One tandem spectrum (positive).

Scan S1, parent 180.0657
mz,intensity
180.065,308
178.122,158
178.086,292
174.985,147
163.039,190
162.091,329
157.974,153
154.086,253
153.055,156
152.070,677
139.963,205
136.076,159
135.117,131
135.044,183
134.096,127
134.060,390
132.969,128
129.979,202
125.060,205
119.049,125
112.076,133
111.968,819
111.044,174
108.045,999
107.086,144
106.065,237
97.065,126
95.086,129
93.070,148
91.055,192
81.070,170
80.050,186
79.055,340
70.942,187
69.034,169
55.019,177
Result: Best ion formula, uncertain: C9H10NO3+. It comes off at 435 s.
Structure candidates for C9H11NO4 [M+H-H2O]+, most likely first: dopa, NC(Cc1ccc(O)c(O)c1)C(=O)O 0.11 | none of these 0.89
Peak formulas, by exact mass: 180.065 = C9H10NO3+ precursor | 163.039 = C9H7O3+ (NH3 lost) | 153.055 = C8H9O3+ (HCN lost) | 152.070 = C8H10NO2+ (CO lost) | 136.076 = C8H10NO+ (CO2 lost) | 135.044 = C8H7O2+ (CH3NO lost) | 134.060 = C8H8NO+ (CH2O2 lost) | 125.060 = C7H9O2+ (C2HNO lost) | 119.049 = C8H7O+ (CH3NO2 lost) | 111.044 = C6H7O2+ (C3H3NO lost) | 108.045 = C6H6NO+ (C3H4O2 lost) | 106.065 = C7H8N+ (C2H2O3 lost) | 97.065 = C6H9O+ (C3HNO2 lost) | 93.070 = C7H9+ (C2HNO3 lost) | 91.055 = C7H7+ (C2H3NO3 lost) | 81.070 = C6H9+ (C3HNO3 lost) | 80.050 = C5H6N+ | 79.055 = C6H7+ | 69.034 = C4H5O+ | 55.019 = C3H3O+

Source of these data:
Organism or sample type: Mus musculus
Acquired on: Q Exactive Plus
Material: liver
Time: 17 days after infection
Health: acute Chagas disease
Strain: C3H/HeJ
Treatment: infected, vehicle (water)
Method: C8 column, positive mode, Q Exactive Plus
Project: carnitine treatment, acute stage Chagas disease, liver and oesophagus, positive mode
